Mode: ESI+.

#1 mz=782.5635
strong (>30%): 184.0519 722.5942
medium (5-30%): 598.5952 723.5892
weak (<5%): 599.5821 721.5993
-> Likely the lipid PC 36:4 (C44H80NO8P, [M+H]+). This scan alone may not settle the call. (p = 0.74). Observed at 53.3 min.

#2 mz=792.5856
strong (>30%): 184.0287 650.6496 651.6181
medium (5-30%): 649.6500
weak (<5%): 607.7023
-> Best ion formula, uncertain: C46H83NO7P+. This scan alone may not settle the call. Observed at 53.3 min.

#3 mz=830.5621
strong (>30%): 146.9816 [C2H5NaO4P+] 647.4996
medium (5-30%): 625.5178 771.4922 [C43H73NaO8P+ loss of C3H9N]
weak (<5%): 184.0729 339.2888 515.2521 648.5082 830.5643 [C46H82NNaO8P+ (precursor)]
-> Ion C46H82NNaO8P+, likely [M+Na]+ of C46H82NO8P; structure open. Likely class: Glycerophospholipids. (p = 0.78). Observed at 53.3 min.

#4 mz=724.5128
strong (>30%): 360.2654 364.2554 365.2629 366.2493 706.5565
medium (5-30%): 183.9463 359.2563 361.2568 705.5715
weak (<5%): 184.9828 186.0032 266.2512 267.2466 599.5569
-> Best ion formula, uncertain: C41H73NO7P+. What was isolated is the M+2 isotope of that ion. Observed at 53.4 min.

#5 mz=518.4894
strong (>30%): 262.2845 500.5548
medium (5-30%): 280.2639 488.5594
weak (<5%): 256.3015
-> Composition C34H64NO2+; not identified further. This scan alone may not settle the call. Some main peaks are unassigned, so the spectrum may be mixed. Observed at 53.4 min.

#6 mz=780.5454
strong (>30%): 146.9816 [C2H5NaO4P+] 575.5027 [C37H67O4+] 597.4843 721.4764 [C39H71NaO8P+ loss of C3H9N] 780.5498 [C42H80NNaO8P+ (precursor)]
medium (5-30%): 184.0730
weak (<5%): 465.2366
-> Ion C42H80NNaO8P+, likely [M+Na]+ of C42H80NO8P; structure open. (p = 0.83). Observed at 53.4 min.

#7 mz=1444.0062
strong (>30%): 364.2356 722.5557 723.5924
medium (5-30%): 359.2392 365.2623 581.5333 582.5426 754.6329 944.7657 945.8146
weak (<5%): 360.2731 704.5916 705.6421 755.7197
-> Best ion formula, uncertain: C82H145N2O14P2+. Another ion of the same compound would help confirm this. Some main peaks are unassigned, so the spectrum may be mixed. Observed at 53.5 min.

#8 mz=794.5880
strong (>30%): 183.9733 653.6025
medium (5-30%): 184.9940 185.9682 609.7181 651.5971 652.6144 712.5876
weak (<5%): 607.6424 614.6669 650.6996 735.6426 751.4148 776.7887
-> Best ion formula, uncertain: C42H85NO10P+. This scan alone may not settle the call. Observed at 53.5 min.

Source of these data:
Source: Homo sapiens
Mass spectrometer: LTQ Orbitrap Velos
Run details: time: 3 hours; method: lipidomics, positive mode; material: Calu-3 2B4 cells; treatment: MERS-CoV delta35 mutant infection
Study: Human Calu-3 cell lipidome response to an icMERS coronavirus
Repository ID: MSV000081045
